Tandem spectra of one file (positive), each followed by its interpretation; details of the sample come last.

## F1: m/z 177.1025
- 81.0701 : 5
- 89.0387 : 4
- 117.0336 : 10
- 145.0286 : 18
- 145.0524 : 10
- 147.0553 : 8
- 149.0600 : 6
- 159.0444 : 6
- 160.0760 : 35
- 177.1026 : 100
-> Ion C10H13N2O+, likely [M+H]+ of C10H12N2O; structure open. Elutes at 468 s.
Fragment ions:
  81.0701: C6H9+
  89.0387: C7H5+
  117.0336: C8H5O+
  145.0524: C9H7NO+•
  147.0553: C8H7N2O+
  160.0760: C10H10NO+
  177.1026: precursor

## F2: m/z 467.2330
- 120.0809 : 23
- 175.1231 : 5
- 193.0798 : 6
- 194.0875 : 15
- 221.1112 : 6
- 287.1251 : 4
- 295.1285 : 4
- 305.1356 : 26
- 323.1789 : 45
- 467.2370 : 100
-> Low-mass fragments fit 120.0809 C8H10N+. Often a marker: 120.0809 (phenylalanine immonium); isomers are possible. Tentative formulas, best first: C22H35N4O5S+, score 0.20. Elutes at 470 s.

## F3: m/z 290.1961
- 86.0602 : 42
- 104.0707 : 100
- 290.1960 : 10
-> Ion C14H28NO5+, likely [M+H]+ of C14H27NO5; structure open. Elutes at 470 s.
Fragment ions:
  86.0602: C4H8NO+
  104.0707: C4H10NO2+
  290.1960: precursor

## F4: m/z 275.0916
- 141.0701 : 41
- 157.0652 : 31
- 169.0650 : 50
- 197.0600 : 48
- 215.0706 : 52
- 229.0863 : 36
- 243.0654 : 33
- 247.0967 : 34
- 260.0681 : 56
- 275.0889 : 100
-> Mass differences fit CO to 247.0967, CH4O to 243.0654, CH2O2 to 229.0863, C2H4O2 to 215.0706. Low-mass fragments fit 141.0701 C11H9+. Elutes at 473 s.

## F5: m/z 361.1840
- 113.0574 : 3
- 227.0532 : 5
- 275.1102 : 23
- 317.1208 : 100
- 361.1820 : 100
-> Tentative formulas, best first: C15H30NaO8+, score 0.26. Elutes at 473 s.

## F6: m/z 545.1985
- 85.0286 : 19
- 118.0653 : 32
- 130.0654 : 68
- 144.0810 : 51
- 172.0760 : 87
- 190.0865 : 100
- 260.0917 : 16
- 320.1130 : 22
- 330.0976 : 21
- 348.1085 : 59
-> Best ion formula, uncertain: C26H34NaO11+. Another ion of the same compound would help confirm this. Much of the strong signal is not assigned to this ion. Elutes at 480 s.

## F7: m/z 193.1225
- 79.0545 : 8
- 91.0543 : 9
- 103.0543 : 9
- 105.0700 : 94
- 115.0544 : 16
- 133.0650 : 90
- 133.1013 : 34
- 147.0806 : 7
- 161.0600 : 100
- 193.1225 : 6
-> Composition C12H17O2+; not identified further. Elutes at 480 s.
Fragment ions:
  79.0545: C6H7+
  91.0543: C7H7+
  103.0543: C8H7+
  105.0700: C8H9+
  115.0544: C9H7+
  133.0650: C9H9O+
  133.1013: C10H13+
  147.0806: C10H11O+
  193.1225: precursor

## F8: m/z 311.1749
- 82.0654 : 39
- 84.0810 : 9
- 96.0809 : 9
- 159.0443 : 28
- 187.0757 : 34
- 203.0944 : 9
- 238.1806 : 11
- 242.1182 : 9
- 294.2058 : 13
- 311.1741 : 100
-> Tentative formulas, best first: C19H23N2O2+, score 0.89. If right, neutral C19H22N2O2, [M+H]+. Under C19H23N2O2+: peaks explained: 242.1182 C15H16NO2+, 187.0757 C12H11O2+, 159.0443 C10H7O2+, 96.0809 C6H10N+, 84.0810 C5H10N+, 82.0654 C5H8N+. Elutes at 496 s.

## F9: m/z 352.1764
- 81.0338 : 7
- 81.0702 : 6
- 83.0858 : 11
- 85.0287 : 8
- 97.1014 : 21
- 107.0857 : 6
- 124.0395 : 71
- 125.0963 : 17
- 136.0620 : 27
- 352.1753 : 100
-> Low-mass fragments fit 136.0620 C5H6N5+, 125.0963 C8H13O+, 124.0395 C6H6NO2+, 107.0857 C8H11+, 97.1014 C7H13+, 85.0287 C4H5O2+, 83.0858 C6H11+, 81.0702 C6H9+, 81.0338 C5H5O+. Often a marker: 136.0620 (protonated adenine); isomers are possible. Tentative formulas, best first: C19H22N5O2+, score 0.14. Elutes at 498 s.

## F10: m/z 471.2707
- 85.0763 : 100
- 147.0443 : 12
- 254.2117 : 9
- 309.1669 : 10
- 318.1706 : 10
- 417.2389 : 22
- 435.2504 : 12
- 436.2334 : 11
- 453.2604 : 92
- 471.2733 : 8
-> Best ion formula, uncertain: C23H39N2O8+. Elutes at 507 s.
Fragment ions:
  85.0763: C4H9N2+
  147.0443: C9H7O2+
  254.2117: C15H28NO2+
  309.1669: C12H25N2O7+
  417.2389: C23H33N2O5+
  435.2504: C23H35N2O6+
  436.2334: C23H34NO7+
  453.2604: C23H37N2O7+
  471.2733: precursor

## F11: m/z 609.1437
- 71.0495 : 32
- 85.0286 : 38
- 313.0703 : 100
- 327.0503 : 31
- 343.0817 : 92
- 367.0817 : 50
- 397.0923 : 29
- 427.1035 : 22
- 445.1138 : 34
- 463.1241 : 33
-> Ion C27H29O16+, likely [M+H]+ of C27H28O16; structure open. Elutes at 509 s.
Fragment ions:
  71.0495: C4H7O+
  85.0286: C4H5O2+
  313.0703: C17H13O6+
  327.0503: C17H11O7+
  343.0817: C18H15O7+
  367.0817: C20H15O7+
  397.0923: C21H17O8+
  427.1035: C22H19O9+
  445.1138: C22H21O10+
  463.1241: C22H23O11+

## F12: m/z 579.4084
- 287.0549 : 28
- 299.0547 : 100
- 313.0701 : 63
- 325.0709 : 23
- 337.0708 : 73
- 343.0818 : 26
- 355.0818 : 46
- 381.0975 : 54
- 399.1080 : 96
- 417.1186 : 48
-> Composition C33H56NO7+; not identified further. The selected precursor is its M+1 isotope peak. Elutes at 515 s.

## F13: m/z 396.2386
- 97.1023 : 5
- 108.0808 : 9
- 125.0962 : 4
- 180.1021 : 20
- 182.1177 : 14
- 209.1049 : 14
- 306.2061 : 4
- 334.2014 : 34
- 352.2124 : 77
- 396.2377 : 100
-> Best ion formula, uncertain: C21H34NO6+. Elutes at 519 s.
Fragment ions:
  108.0808: C7H10N+
  125.0962: C8H13O+
  180.1021: C10H14NO2+
  182.1177: C10H16NO2+
  209.1049: C11H15NO3+•
  306.2061: C18H28NO3+
  334.2014: C19H28NO4+
  352.2124: C19H30NO5+
  396.2377: precursor

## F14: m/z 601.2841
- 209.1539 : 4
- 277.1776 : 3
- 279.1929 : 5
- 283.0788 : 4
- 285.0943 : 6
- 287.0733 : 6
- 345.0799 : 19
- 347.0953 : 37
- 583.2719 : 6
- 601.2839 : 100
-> Best ion formula, uncertain: C27H46NaO13+. Elutes at 520 s.
Fragment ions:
  209.1539: C13H21O2+
  277.1776: C15H26NaO3+
  279.1929: C15H28NaO3+
  283.0788: C11H16NaO7+
  285.0943: C11H18NaO7+
  287.0733: C10H16NaO8+
  345.0799: C12H18NaO10+
  347.0953: C12H20NaO10+
  583.2719: C27H44NaO12+
  601.2839: precursor

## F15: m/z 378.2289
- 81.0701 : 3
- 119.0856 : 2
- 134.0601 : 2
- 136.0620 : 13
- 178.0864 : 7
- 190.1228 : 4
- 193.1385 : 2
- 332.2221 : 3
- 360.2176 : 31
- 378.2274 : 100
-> Best ion formula, uncertain: C21H32NO5+. Elutes at 522 s.
Fragment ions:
  81.0701: C6H9+
  119.0856: C9H11+
  134.0601: C8H8NO+
  178.0864: C10H12NO2+
  190.1228: C12H16NO+
  332.2221: C20H30NO3+
  360.2176: C21H30NO4+
  378.2274: precursor

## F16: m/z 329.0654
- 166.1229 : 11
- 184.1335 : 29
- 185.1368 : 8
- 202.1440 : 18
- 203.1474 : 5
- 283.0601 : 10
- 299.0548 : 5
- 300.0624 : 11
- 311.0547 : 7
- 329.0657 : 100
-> Ion C17H13O7+, likely [M+H]+ of C17H12O7; structure open. Elutes at 523 s.

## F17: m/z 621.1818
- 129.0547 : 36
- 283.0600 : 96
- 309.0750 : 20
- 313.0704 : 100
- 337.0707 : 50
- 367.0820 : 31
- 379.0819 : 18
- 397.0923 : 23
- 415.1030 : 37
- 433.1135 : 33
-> Ion C29H33O15+, likely [M+H]+ of C29H32O15; structure open. Likely class: Flavonoids. Elutes at 524 s.
Fragment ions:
  129.0547: C6H9O3+
  283.0600: C16H11O5+
  309.0750: C18H13O5+
  313.0704: C17H13O6+
  337.0707: C19H13O6+
  367.0820: C20H15O7+
  379.0819: C21H15O7+
  397.0923: C21H17O8+
  415.1030: C21H19O9+
  433.1135: C21H21O10+
Candidates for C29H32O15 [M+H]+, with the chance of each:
  CC(=O)OC1C(O)C(C)OC(OC2C(c3c(O)cc4oc(-c5ccc(O)cc5)cc(=O)c4c3O)OC(CO)C(O)C2O)C1O (in silico) 0.09
  CC(=O)OC1C(O)C(C)OC(Oc2cc3oc(-c4ccc(O)cc4)cc(=O)c3c(O)c2C2OC(CO)C(O)C(O)C2O)C1O (in silico) 0.04
  something else 0.87

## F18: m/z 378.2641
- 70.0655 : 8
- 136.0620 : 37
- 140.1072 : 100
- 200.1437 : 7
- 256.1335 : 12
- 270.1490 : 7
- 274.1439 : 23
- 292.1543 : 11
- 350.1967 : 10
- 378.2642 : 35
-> Best ion formula, uncertain: C22H36NO4+. This scan alone may not settle the call. Elutes at 542 s.
Fragment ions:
  70.0655: C4H8N+
  140.1072: C8H14NO+
  200.1437: C14H18N+
  292.1543: C16H22NO4+
  378.2642: precursor

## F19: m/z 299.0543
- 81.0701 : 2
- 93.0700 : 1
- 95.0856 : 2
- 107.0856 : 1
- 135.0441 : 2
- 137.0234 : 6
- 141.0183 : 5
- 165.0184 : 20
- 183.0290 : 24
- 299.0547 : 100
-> Best ion formula, uncertain: C16H11O6+. Possibly formed in the source. Elutes at 543 s.
Fragment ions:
  135.0441: C8H7O2+
  137.0234: C7H5O3+
  141.0183: C6H5O4+
  165.0184: C8H5O4+
  183.0290: C8H7O5+
  299.0547: precursor

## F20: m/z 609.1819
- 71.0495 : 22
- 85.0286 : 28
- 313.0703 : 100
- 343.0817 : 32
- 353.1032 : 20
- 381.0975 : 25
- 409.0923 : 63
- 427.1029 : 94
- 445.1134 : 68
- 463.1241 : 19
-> Tentatively COc1cc2oc(-c3ccc(O)c(O)c3)cc(=O)c2c(O)c1C1OC(CO)C(O)C(O)C1OC1OC(C)C(O)C(O)C1O or a related isomer (C28H32O15, [M+H]+). Likely class: Flavonoids. Elutes at 547 s.
Fragment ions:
  71.0495: C4H7O+
  85.0286: C4H5O2+
  313.0703: C17H13O6+
  343.0817: C18H15O7+
  353.1032: C20H17O6+
  381.0975: C21H17O7+
  427.1029: C22H19O9+
  445.1134: C22H21O10+
  463.1241: C22H23O11+

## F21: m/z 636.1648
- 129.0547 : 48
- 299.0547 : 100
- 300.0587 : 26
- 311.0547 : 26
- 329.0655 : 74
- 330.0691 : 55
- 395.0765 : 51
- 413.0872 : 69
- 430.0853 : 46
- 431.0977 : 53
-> Low-mass fragments fit 129.0547 C6H9O3+. Elutes at 547 s.

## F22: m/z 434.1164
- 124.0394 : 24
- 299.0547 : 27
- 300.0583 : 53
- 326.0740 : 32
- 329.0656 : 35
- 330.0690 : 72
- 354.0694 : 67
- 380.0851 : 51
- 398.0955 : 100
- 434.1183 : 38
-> Best ion formula, uncertain: C21H21O10+. The selected precursor is its M+1 isotope peak. Elutes at 548 s.

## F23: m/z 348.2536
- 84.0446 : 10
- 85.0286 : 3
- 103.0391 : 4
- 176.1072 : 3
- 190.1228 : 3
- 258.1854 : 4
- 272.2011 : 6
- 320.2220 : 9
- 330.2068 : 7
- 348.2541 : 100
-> Mass differences fit C2H4 to 320.2220. Low-mass fragments fit 103.0391 C4H7O3+, 85.0286 C4H5O2+, 84.0446 C4H6NO+. Often a marker: 84.0446 (glutamate or glutamine fragment); isomers are possible. Elutes at 549 s.

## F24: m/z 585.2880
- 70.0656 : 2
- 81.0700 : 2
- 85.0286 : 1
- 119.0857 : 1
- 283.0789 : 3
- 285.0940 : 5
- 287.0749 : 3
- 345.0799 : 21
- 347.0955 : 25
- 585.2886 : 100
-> Ion C27H46NaO12+, likely [M+Na]+ of C27H46O12; structure open. Elutes at 550 s.
Fragment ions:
  81.0700: C6H9+
  85.0286: C4H5O2+
  119.0857: C9H11+
  283.0789: C11H16NaO7+
  285.0940: C11H18NaO7+
  287.0749: C10H16NaO8+
  345.0799: C12H18NaO10+
  347.0955: C12H20NaO10+
  585.2886: precursor

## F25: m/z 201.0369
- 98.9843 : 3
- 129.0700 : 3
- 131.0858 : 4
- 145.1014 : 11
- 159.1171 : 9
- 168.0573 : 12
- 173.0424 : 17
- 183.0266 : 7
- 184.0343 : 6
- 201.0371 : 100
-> Ion C12H9OS+, likely [M+H]+ of C12H8OS; structure open. Elutes at 550 s.

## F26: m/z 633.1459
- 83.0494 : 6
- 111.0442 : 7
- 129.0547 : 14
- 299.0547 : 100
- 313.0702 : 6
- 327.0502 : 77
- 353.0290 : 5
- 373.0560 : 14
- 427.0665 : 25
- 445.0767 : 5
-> Best ion formula, uncertain: C29H29O16+. Elutes at 550 s.
Fragment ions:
  83.0494: C5H7O+
  111.0442: C6H7O2+
  129.0547: C6H9O3+
  299.0547: C16H11O6+
  313.0702: C17H13O6+
  327.0502: C17H11O7+
  373.0560: C18H13O9+
  427.0665: C21H15O10+
  445.0767: C21H17O11+

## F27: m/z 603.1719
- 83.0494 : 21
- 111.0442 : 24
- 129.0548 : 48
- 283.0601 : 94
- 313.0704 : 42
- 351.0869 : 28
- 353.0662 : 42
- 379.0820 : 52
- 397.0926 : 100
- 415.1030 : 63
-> Best ion formula, uncertain: C29H31O14+. Another ion of the same compound would help confirm this. Elutes at 558 s.
Fragment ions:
  83.0494: C5H7O+
  111.0442: C6H7O2+
  129.0548: C6H9O3+
  283.0601: C16H11O5+
  313.0704: C17H13O6+
  351.0869: C20H15O6+
  353.0662: C19H13O7+
  379.0820: C21H15O7+
  397.0926: C21H17O8+
  415.1030: C21H19O9+

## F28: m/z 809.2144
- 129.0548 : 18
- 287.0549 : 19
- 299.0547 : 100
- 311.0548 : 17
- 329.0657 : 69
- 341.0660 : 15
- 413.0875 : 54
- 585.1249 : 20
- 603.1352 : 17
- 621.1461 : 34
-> Ion C36H41O21+, likely [M+H]+ of C36H40O21; structure open. Elutes at 560 s.
Fragment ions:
  129.0548: C6H9O3+
  287.0549: C15H11O6+
  299.0547: C16H11O6+
  311.0548: C17H11O6+
  329.0657: C17H13O7+
  341.0660: C18H13O7+
  413.0875: C21H17O9+
  585.1249: C28H25O14+
  603.1352: C28H27O15+
  621.1461: C28H29O16+

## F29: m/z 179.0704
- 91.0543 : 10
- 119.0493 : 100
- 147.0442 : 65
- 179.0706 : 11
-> Likely Methyl 4-hydroxycinnamate, COC(=O)C=Cc1ccc(O)cc1 or a close isomer (C10H10O3, [M+H]+). Likely class: Cinnamic acids and derivatives. Elutes at 563 s.
Fragment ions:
  91.0543: C7H7+
  119.0493: C8H7O+
  147.0442: C9H7O2+
  179.0706: precursor
Candidates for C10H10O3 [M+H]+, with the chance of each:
  Methyl 4-hydroxycinnamate, COC(=O)C=Cc1ccc(O)cc1 0.32
  methyl (2E)-3-(3-hydroxyphenyl)acrylate, COC(=O)C=Cc1cccc(O)c1 0.04
  something else 0.64

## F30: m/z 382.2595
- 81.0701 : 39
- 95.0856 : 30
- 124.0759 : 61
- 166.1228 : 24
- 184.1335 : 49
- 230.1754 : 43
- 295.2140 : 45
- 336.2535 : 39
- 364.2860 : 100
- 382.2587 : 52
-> Best ion formula, uncertain: C21H36NO5+. Elutes at 568 s.
Fragment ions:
  81.0701: C6H9+
  95.0856: C7H11+
  124.0759: C7H10NO+
  166.1228: C10H16NO+
  184.1335: C10H18NO2+
  230.1754: C12H24NO3+
  295.2140: C17H29NO3+•
  336.2535: C20H34NO3+
  382.2587: precursor

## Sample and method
Source given for the study: Solanum lycopersicum
Acquired on: Q Exactive
Study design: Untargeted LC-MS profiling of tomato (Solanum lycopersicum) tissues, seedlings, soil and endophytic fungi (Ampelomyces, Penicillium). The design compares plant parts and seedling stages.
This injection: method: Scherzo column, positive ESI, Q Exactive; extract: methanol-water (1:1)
Data set: Tomato Endophyte Positive Mode
Keywords: Tomato, Endophyte
